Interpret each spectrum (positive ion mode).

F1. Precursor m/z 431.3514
167.070,100 (C9H11O3+);
431.350,37 (C28H47O3+ (precursor));
151.075,19 (C9H11O2+);
165.091,14 (C10H13O2+);
193.086,13 (C11H13O3+);
207.102,11 (C12H15O3+);
165.055,11 (C9H9O3+);
221.117,8 (C13H17O3+);
137.060,8 (C8H9O2+);
203.107,7 (C13H15O2+);
85.101,6 (C6H13+);
217.123,6 (C14H17O2+);
179.107,6 (C11H15O2+);
179.070,5 (C10H11O3+);
189.092,5 (C12H13O2+);
111.117,5 (C8H15+);
109.101,5 (C8H13+);
97.101,5 (C7H13+);
83.050,5 (C5H7O+);
413.345,4;
205.122,4;
81.070,4;
149.096,4;
177.092,4;
310.857,3;
175.112,3;
196.194,3;
191.106,3
-> C28H47O3+; most likely C28H46O3 as [M+H]+. No structure assigned. It comes off at 10.5 min.
Structure candidates for C28H46O3 [M+H]+, most likely first: CC(=CCC1=C(O)C(C)=C(C)C(=O)C1=O)CCCC(C)CCCC(C)CCCC(C)C: 0.25 | CC1=C(C)C2=C(CCC(C)(CCCC(C)CCCC(C)CCCC(C)C)O2)C(=O)C1=O: 0.19 | 2-hexadecyl-2,7,8-trimethyl-3,4-dihydrochromene-5,6-dione, CCCCCCCCCCCCCCCCC1(C)CCC2=C(O1)C(C)=C(C)C(=O)C2=O: 0.03 | none of these: 0.53

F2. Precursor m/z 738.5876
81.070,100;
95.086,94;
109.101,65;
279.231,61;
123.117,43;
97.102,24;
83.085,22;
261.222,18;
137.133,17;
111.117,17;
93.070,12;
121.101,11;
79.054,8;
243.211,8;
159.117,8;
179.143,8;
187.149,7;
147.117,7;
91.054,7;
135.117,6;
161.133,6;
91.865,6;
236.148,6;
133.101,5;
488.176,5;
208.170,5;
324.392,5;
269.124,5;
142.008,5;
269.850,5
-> Formula candidates: C43H80NO8+ (100% of fragment height). The first would be C43H79NO8 as [M+H]+. If C43H80NO8+: assigned ions: 279.231 C18H31O2+, 269.124 C10H21O8+, 261.222 C18H29O+, 243.211 C18H27+, 236.148 C10H22NO5+, 208.170 C13H22NO+, 187.149 C14H19+, 179.143 C12H19O+, 161.133 C12H17+, 159.117 C12H15+, 147.117 C11H15+, 137.133 C10H17+, 135.117 C10H15+, 133.101 C10H13+, 123.117 C9H15+, 121.101 C9H13+, 111.117 C8H15+, 109.101 C8H13+, 97.102 C7H13+, 95.086 C7H11+, 93.070 C7H9+, 91.054 C7H7+, 83.085 C6H11+, 81.070 C6H9+, 79.054 C6H7+. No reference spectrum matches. It comes off at 11.1 min.

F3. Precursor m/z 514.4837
377.378,100;
359.367,69;
95.086,66 (C7H11+);
81.070,58 (C6H9+);
109.101,53 (C8H13+);
83.086,41 (C6H11+);
135.116,39 (C10H15+);
97.101,36 (C7H13+);
103.075,30 (C5H11O2+);
111.117,28 (C8H15+);
89.060,26;
149.133,26 (C11H17+);
497.454,25 (C31H61O4+);
121.086,24 (C5H13O3+);
123.117,23 (C9H15+);
137.133,16 (C10H17+);
121.101,15 (C9H13+);
85.101,15 (C6H13+);
107.086,14 (C8H11+);
465.432,12 (C30H57O3+);
163.148,11 (C12H19+);
93.070,11 (C7H9+);
263.273,8 (C19H35+);
125.133,8 (C9H17+);
79.054,8 (C6H7+);
149.143,8;
151.148,7 (C11H19+);
247.240,7;
191.180,7 (C14H23+);
281.286,6;
404.926,6;
415.396,5 (C29H51O+);
448.356,5;
317.191,5;
223.798,5;
153.128,5 (C10H17O+)
-> Tentative composition C31H64NO4+. It comes off at 11.0 min.

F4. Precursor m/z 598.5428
296.259,100 (C18H34NO2+);
563.467,36;
580.526,32;
562.519,31 (C36H68NO3+);
278.247,31 (C18H32NO+);
313.274,30 (C19H37O3+);
95.086,13 (C7H11+);
251.201,13 (C16H27O2+);
314.271,12;
81.070,10 (C6H9+);
125.096,10 (C8H13O+);
155.107,8 (C9H15O2+);
110.060,8 (C6H8NO+);
114.055,8 (C5H8NO2+);
325.236,8 (C19H33O4+);
84.044,8 (C4H6NO+);
102.055,8 (C4H8NO2+);
580.439,7;
85.101,7 (C6H13+);
284.296,6 (C18H38NO+);
141.127,6 (C9H17O+);
97.101,6 (C7H13+);
83.086,6 (C6H11+);
112.075,6 (C6H10NO+);
515.039,6;
98.060,5 (C5H8NO+);
135.117,5 (C10H15+);
287.050,5;
341.272,5
-> A weak lead: Cer 36:1;O4, C36H71NO5, [M+H]+. It comes off at 10.6 min.

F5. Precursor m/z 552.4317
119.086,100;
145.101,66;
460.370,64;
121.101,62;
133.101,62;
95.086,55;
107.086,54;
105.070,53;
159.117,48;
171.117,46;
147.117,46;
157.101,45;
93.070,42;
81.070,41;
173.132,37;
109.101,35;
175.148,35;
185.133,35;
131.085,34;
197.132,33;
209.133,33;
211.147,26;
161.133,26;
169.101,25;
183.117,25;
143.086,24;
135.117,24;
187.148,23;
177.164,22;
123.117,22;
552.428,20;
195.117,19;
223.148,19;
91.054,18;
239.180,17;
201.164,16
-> Low-mass fragments fit 173.132 C13H17+, 171.117 C13H15+, 169.101 C13H13+, 161.133 C12H17+, 159.117 C12H15+, 157.101 C12H13+, 147.117 C11H15+, 145.101 C11H13+, 143.086 C11H11+, 135.117 C10H15+, 133.101 C10H13+, 131.085 C10H11+, 123.117 C9H15+, 121.101 C9H13+, 119.086 C9H11+, 109.101 C8H13+, 107.086 C8H11+, 105.070 C8H9+, 95.086 C7H11+, 93.070 C7H9+, 91.054 C7H7+, 81.070 C6H9+. Formula candidates: C38H54N3+ (100% of fragment height). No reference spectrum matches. It comes off at 11.3 min.

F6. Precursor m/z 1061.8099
105.001,100 (C3H5O2S+);
85.101,13 (C6H13+);
345.209,13 (C18H33O4S+);
531.407,12;
97.101,10 (C7H13+);
111.117,9 (C8H15+);
273.188,7 (C15H29O2S+);
123.011,6 (C3H7O3S+);
77.006,5 (C2H5OS+);
83.086,4 (C6H11+);
291.199,4 (C15H31O3S+)
-> Tentative composition C60H117O10S2+. It comes off at 10.5 min.
Structure candidates for C30H58O5S [2M+H]+, most likely first: Didodecyl 3,3'-sulphinylbispropionate, CCCCCCCCCCCCOC(=O)CC[S+]([O-])CCC(=O)OCCCCCCCCCCCC: 0.30 | none of these: 0.70

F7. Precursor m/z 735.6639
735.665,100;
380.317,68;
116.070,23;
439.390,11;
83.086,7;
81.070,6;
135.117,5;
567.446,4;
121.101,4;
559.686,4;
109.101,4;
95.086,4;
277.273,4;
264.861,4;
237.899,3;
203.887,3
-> Low-mass fragments fit 135.117 C10H15+, 121.101 C9H13+, 116.070 C5H10NO2+, 109.101 C8H13+, 95.086 C7H11+, 83.086 C6H11+, 81.070 C6H9+. Formula candidates: C45H87N2O5+ (72% of fragment height). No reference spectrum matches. It comes off at 11.5 min.

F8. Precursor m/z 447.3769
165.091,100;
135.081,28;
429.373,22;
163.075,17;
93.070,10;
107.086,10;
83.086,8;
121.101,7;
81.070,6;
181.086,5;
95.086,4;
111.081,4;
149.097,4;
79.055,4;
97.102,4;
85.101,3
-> Low-mass fragments fit 135.081 C9H11O+, 121.101 C9H13+, 107.086 C8H11+, 93.070 C7H9+, 83.086 C6H11+, 81.070 C6H9+. No confident formula. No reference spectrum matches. It comes off at 10.9 min.

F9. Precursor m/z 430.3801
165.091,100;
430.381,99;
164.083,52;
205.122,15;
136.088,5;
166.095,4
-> No confident formula. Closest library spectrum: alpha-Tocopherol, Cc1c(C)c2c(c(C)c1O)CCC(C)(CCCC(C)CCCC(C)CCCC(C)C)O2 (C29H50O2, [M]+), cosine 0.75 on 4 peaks; too weak to name it. It comes off at 11.0 min.

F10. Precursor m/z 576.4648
105.001,100 (C3H5O2S+);
352.252,14 (C17H38NO4S+);
85.101,12 (C6H13+);
334.241,12 (C17H36NO3S+);
345.210,10;
97.101,7 (C7H13+);
111.117,7 (C8H15+);
531.407,7 (C30H59O5S+);
291.199,6 (C15H31O3S+);
123.011,6 (C3H7O3S+);
124.006,6;
273.188,5 (C15H29O2S+);
77.006,4 (C2H5OS+);
91.867,4;
83.086,3
-> C32H66NO5S+; most likely C32H62O5S as [M+NH4]+. No structure assigned. Likely class: Carboxylic acids and derivatives. This scan alone may not settle the call. It comes off at 10.4 min.

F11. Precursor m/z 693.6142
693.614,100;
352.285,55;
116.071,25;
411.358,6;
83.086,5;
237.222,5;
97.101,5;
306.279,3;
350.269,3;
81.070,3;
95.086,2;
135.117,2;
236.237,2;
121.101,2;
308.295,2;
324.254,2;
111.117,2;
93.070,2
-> Low-mass fragments fit 116.071 C5H10NO2+, 97.101 C7H13+, 83.086 C6H11+, 81.070 C6H9+. Formula candidates: C42H81N2O5+ (100% of fragment height). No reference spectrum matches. It comes off at 11.5 min.

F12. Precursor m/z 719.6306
719.631,100 (C44H83N2O5+ (precursor));
378.300,60 (C23H40NO3+);
116.071,27 (C5H10NO2+);
437.373,8 (C26H49N2O3+);
81.070,7 (C6H9+);
95.086,6 (C7H11+);
109.101,5 (C8H13+);
332.296,4 (C22H38NO+);
465.319,3;
334.311,3 (C22H40NO+);
392.316,3 (C24H42NO3+);
263.237,3 (C18H31O+);
88.076,3 (C4H10NO+);
97.101,2;
93.070,2
-> Tentative composition C44H83N2O5+. It comes off at 11.5 min.

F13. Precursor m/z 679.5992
679.599,100 (C41H79N2O5+ (precursor));
352.285,33 (C21H38NO3+);
116.071,22 (C5H10NO2+);
338.268,14 (C20H36NO3+);
411.357,5 (C24H47N2O3+);
95.085,4 (C7H11+);
97.101,4 (C7H13+);
115.086,4 (C5H11N2O+);
91.866,4;
121.102,3 (C9H13+);
83.086,3 (C6H11+);
324.256,3;
109.101,3 (C8H13+);
350.270,3 (C21H36NO3+);
81.070,3 (C6H9+);
308.293,2;
359.098,2;
85.012,2;
442.194,2;
272.318,2
-> C41H79N2O5+; most likely C41H78N2O5 as [M+H]+. No structure assigned. Likely class: Carboxylic acids and derivatives. This scan alone may not settle the call. It comes off at 10.9 min.
Structure candidates for C41H78N2O5 [M+H]+, most likely first: CCCCCCCCC=CCCCC(CCCCCCCC(=O)NC(CCCN)C(=O)O)OC(=O)CCCCCCCCCCCCC: 0.19 | CCCCCCCCCCC=CCCCC(CCCCCCCC(=O)NC(CCCN)C(=O)O)OC(=O)CCCCCCCCCCC: 0.13 | CCCCCCCCCCC=CCCCCCC(CCCCCCCC(=O)NC(CCCN)C(=O)O)OC(=O)CCCCCCCCC: 0.05 | CCCCCCCCC=CCCCCCCCCCC(=O)OC(CCCCCCCC)CCCCCCC(=O)NC(CCCN)C(=O)O: 0.04 | CCCCCCCCCC=CCCCCCCCCCC(=O)OC(CCCCCCC)CCCCCCC(=O)NC(CCCN)C(=O)O: 0.03 | none of these: 0.56

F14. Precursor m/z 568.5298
550.520,100 (C35H68NO3+);
306.316,46 (C21H40N+);
324.327,33 (C21H42NO+);
244.227,15 (C14H30NO2+);
81.070,13 (C6H9+);
95.086,13 (C7H11+);
532.514,10;
97.101,8 (C7H13+);
121.101,7 (C9H13+);
109.101,7 (C8H13+);
83.086,6 (C6H11+);
135.117,6 (C10H15+);
294.316,5 (C20H40N+);
123.117,3
-> A weak lead: Cer 35:1;O3, C35H69NO4, [M+H]+. It comes off at 10.9 min.

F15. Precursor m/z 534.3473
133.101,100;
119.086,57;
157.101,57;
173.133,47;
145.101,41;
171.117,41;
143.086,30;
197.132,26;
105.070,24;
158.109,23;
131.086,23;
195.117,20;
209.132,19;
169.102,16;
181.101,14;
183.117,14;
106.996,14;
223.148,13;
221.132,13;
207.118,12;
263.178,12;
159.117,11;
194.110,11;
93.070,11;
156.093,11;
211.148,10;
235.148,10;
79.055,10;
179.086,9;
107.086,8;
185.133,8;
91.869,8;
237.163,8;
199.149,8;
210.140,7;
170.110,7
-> Formula candidates: C27H52NO7S+ (96% of fragment height). If C27H52NO7S+: fragment formulas: 263.178 C20H23+, 237.163 C18H21+, 235.148 C18H19+, 223.148 C17H19+, 221.132 C17H17+, 211.148 C16H19+, 209.132 C16H17+, 207.118 C16H15+, 199.149 C15H19+, 197.132 C15H17+, 195.117 C15H15+, 185.133 C14H17+, 183.117 C14H15+, 181.101 C14H13+, 179.086 C14H11+, 173.133 C13H17+, 171.117 C13H15+, 169.102 C13H13+, 159.117 C12H15+, 157.101 C12H13+, 145.101 C11H13+, 143.086 C11H11+, 133.101 C10H13+, 131.086 C10H11+, 119.086 C9H11+, 107.086 C8H11+, 105.070 C8H9+, 93.070 C7H9+, 79.055 C6H7+. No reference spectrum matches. It comes off at 10.5 min.

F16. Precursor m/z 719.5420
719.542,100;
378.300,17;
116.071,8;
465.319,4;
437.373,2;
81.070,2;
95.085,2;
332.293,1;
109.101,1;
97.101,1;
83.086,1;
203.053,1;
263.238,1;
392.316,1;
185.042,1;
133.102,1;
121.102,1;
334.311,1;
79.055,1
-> Composition C41H76NaO8+; not identified further. Another ion of the same compound would help confirm this. It comes off at 11.6 min.

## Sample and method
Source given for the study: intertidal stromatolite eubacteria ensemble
Mass spectrometer: Q Exactive
Study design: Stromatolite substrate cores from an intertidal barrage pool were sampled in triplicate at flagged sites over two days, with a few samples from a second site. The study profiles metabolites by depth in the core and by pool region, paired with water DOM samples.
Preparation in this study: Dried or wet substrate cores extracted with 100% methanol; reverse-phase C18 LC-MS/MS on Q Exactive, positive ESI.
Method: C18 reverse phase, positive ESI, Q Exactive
Setting: Lower of pool
Material: stromatolite substrate core
Core depth: bottom
Extract: methanol (100%)
Time: day 1
Dataset: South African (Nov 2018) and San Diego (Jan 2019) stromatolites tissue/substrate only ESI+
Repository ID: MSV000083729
